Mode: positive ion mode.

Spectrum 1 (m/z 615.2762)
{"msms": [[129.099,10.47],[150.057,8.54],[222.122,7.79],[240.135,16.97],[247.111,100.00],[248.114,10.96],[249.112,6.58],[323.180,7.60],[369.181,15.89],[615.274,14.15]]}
Ion C26H43N6O9S+, likely [M+H]+ of C26H42N6O9S; structure open. Class: Polypeptides. A better scan would help confirm this. Confidence 0.89. Retention 82 s.
Possible structures for C26H42N6O9S [M+H]+ (probability): CSCCC(NC(=O)C1CCCN1C(=O)C(CCC(=O)O)NC(=O)C(CCCCN)NC(=O)C1CCC(=O)N1)C(=O)O (in silico) (0.16) | none of these (0.84)
Assigned peaks: 240.135 C11H18N3O3+ | 615.274 C26H43N6O9S+ (precursor)

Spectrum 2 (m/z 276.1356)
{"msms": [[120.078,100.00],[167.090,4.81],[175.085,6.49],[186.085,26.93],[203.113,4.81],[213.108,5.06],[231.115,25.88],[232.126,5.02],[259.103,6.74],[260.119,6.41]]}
Ion C14H18N3O3+, likely [M+H]+ of C14H17N3O3; structure open. A better scan would help confirm this. Confidence 0.75. Retention 68 s.
Assigned peaks: 231.115 C13H15N2O2+ loss of CH3NO

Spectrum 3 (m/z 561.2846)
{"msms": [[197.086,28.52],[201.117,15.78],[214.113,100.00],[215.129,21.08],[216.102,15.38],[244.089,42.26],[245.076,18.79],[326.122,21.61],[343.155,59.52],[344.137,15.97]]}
Ion C23H41N6O10+, likely [M+H]+ of C23H40N6O10; structure open. Class: Carboxylic acids and derivatives. A better scan would help confirm this. Confidence 0.89. Retention 66 s.
Possible structures for C23H40N6O10 [M+H]+ (probability): CCC(C)C(NC(=O)C(CCC(=O)O)NC(=O)C(CC(N)=O)NC(=O)C(N)C(C)C)C(=O)NC(CO)C(=O)O (in silico) (0.12) | none of these (0.88)
Assigned peaks: 216.102 C13H14NO2+ | 245.076 C9H13N2O6+ | 344.137 C15H22NO8+

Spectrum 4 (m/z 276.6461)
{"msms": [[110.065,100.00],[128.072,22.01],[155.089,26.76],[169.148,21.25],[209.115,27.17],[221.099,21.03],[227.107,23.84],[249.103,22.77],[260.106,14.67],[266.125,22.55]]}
No formula scored well. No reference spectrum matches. Retention 103 s.

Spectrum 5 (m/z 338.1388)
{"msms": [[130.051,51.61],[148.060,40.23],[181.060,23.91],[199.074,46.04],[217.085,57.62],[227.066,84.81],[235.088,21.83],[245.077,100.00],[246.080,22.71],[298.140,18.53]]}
Tentative composition C20H20NO4+. Much of the strong signal is not assigned to this ion. Retention 73 s.

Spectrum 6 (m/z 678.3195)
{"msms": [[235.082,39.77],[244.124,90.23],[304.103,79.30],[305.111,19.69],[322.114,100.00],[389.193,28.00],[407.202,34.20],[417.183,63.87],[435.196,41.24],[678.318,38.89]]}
Tentative composition C29H44N9O10+. Confidence 0.61. Retention 93 s.
Assigned peaks: 417.183 C14H25N8O7+ | 678.318 C29H44N9O10+ (precursor)

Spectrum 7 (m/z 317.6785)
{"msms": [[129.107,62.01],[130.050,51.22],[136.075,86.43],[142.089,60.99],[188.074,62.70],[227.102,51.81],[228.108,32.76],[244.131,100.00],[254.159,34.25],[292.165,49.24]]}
No formula scored well. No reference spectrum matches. Retention 107 s.

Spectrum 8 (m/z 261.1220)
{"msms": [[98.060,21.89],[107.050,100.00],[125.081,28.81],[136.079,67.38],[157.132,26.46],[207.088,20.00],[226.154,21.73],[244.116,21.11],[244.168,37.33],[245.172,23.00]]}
Composition C14H17N2O3+; not identified further. A better scan would help confirm this. Much of the strong signal is not assigned to this ion. Retention 80 s.

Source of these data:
Species: Vibrio coralliilyticus
Instrument: maXis
Sample metadata: method: C18 reversed phase, ESI positive, maXis Q-TOF; material: bacterial culture; setting: 20 °C; treatment: monoculture
Title: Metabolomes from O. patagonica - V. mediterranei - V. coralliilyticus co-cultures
Keywords: Coral, vibrio, Coral bleaching
